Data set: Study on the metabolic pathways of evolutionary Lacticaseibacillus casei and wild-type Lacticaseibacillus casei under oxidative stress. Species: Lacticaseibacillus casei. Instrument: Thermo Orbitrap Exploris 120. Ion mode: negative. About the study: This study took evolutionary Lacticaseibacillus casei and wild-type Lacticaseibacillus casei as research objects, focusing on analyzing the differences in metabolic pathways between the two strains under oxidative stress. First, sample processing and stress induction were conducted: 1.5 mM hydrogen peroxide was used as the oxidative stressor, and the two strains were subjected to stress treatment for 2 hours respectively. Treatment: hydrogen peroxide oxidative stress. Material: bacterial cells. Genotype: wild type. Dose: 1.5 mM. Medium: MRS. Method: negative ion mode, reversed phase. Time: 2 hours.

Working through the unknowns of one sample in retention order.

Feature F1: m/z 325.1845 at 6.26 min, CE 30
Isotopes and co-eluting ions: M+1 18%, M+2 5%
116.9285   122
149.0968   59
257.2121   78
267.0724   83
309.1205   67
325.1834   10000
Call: Ion formula probably C18H29O3S-.

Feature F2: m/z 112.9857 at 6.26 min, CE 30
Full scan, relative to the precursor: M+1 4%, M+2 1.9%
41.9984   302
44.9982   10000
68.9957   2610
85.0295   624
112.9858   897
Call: The ion is C2F3O2-. Some main peaks are unassigned, so the spectrum may be mixed.

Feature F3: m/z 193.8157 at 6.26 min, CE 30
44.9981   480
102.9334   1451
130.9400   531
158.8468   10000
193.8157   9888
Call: Reads as inorganic or metal-containing ion. Estimated probability 0.80.

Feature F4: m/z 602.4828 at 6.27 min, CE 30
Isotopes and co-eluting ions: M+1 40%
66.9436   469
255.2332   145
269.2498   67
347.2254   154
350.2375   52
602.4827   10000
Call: Ion formula probably C34H68NO5S-.

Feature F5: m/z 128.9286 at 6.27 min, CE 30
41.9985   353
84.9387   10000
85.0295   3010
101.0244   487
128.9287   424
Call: Reads as inorganic or metal-containing ion. Estimated probability 0.80. The spectrum may be mixed.

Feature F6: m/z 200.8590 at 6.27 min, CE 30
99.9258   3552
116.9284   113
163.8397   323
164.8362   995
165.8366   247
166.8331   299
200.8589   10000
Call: Reads as inorganic or metal-containing ion. Estimated probability 0.80.

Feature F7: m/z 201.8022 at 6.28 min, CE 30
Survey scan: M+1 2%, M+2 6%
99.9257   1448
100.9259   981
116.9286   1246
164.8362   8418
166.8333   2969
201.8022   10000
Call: Reads as inorganic or metal-containing ion. Estimated probability 0.80.

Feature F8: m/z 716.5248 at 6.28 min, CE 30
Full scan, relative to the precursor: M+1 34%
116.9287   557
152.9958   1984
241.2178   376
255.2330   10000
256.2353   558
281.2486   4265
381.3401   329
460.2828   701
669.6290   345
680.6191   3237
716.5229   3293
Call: Likely formula C39H76NO8P ([M-H]-, ion C39H75NO8P-). Estimated probability 0.98.
Ranked candidates for C39H76NO8P [M-H]-: LNAPE 16:0/N-18:1, CCCCCCCCC=CCCCCCCCC(=O)NCCOP(=O)(O)OCC(O)COC(=O)CCCCCCCCCCCCCCC, p=24%; CCCCCCC=CCCCCCCCCCC(=O)OCC(O)COP(=O)(O)OCCNC(=O)CCCCCCCCCCCCCCC, p=3%; not listed, p=73%
Fragment ions: m/z 152.9958 C3H6O5P-; m/z 255.2330 C16H31O2-; m/z 281.2486 C18H33O2-; m/z 460.2828 C23H43NO6P-; m/z 716.5229 C39H75NO8P- precursor

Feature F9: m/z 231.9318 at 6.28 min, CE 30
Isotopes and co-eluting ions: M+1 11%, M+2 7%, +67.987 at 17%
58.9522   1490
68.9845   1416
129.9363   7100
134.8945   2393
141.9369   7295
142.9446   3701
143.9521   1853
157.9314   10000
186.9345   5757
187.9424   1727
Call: Reads as inorganic or metal-containing ion. Estimated probability 0.80.

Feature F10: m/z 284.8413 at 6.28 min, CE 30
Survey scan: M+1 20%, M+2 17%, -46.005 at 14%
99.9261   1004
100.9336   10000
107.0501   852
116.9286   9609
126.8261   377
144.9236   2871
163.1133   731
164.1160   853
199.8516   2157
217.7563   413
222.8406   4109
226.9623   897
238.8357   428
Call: Reads as inorganic or metal-containing ion. Estimated probability 0.80.

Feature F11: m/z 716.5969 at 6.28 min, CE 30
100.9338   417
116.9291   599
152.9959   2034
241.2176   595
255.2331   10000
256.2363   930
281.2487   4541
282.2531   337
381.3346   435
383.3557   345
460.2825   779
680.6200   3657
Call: Likely formula C42H83NO5 ([M+Cl]-, ion C42H83ClNO5-). Estimated probability 0.78. The spectrum may be mixed.
Fragment ions: m/z 152.9959 C4H6ClO4-; m/z 241.2176 C15H29O2-; m/z 255.2331 C16H31O2-; m/z 281.2487 C18H33O2-; m/z 680.6200 C42H82NO5- loss of HCl

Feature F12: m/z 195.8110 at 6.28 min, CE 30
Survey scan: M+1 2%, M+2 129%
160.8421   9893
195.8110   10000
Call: Reads as inorganic or metal-containing ion. Estimated probability 0.80.

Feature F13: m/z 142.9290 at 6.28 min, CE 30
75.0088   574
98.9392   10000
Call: Reads as inorganic or metal-containing ion. Estimated probability 0.80.

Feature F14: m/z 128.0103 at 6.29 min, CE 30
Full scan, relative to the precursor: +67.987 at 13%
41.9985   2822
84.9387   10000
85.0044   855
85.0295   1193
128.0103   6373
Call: The ion is C3H2N3O3-. A better scan would help confirm this.

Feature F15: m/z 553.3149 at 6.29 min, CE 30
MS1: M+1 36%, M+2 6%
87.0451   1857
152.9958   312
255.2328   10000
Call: Ion formula probably C26H50O10P-.
Fragment ions: m/z 87.0451 C4H7O2-; m/z 255.2328 C16H31O2-

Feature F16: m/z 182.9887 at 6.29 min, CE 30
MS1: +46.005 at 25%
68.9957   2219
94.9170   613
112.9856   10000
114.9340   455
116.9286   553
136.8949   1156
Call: Reads as inorganic or metal-containing ion. Estimated probability 0.80.

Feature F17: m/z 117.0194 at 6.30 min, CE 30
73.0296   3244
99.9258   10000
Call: The ion is C4H5O4-. The spectrum may be mixed.

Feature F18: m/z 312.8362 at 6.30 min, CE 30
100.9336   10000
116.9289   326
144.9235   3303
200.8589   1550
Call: Reads as inorganic or metal-containing ion. Estimated probability 0.80.

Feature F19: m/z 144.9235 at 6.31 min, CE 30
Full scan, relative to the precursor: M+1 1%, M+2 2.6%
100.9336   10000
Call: Reads as inorganic or metal-containing ion. A better scan would help confirm this. Estimated probability 0.78.

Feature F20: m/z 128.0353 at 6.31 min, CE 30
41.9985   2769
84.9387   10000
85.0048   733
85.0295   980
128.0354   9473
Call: The ion is C5H6NO3-. The spectrum may be mixed.

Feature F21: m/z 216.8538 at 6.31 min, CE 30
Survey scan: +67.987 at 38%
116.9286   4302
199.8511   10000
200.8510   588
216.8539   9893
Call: Reads as inorganic or metal-containing ion. Estimated probability 0.80.

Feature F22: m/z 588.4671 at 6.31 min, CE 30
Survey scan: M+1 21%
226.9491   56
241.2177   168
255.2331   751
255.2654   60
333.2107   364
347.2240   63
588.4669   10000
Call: Ion formula probably C33H66NO5S-. Estimated probability 0.54.
Ranked candidates for C33H67NO5S [M-H]-: 2-(hexadecanoylamino)-3-hydroxyheptadecane-1-sulfonic acid, CCCCCCCCCCCCCCCC(=O)NC(CS(=O)(=O)O)C(O)CCCCCCCCCCCCCC, p=21%; not listed, p=79%
Fragment ions: m/z 241.2177 C15H29O2-; m/z 255.2331 C16H31O2-; m/z 333.2107 C17H33O4S-; m/z 588.4669 C33H66NO5S- precursor

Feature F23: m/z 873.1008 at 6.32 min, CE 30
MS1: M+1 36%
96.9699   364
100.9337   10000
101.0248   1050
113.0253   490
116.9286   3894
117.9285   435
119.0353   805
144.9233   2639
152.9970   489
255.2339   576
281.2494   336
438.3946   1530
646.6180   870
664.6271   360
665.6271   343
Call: Low-mass fragments fit 119.0353 C4H7O4-, 101.0248 C4H5O3-.

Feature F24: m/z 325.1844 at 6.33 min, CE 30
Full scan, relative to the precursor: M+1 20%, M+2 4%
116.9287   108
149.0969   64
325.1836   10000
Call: Ion formula probably C18H29O3S-.

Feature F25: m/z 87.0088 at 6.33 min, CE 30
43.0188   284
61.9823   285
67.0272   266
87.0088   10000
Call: Ion formula probably C3H3O3-.
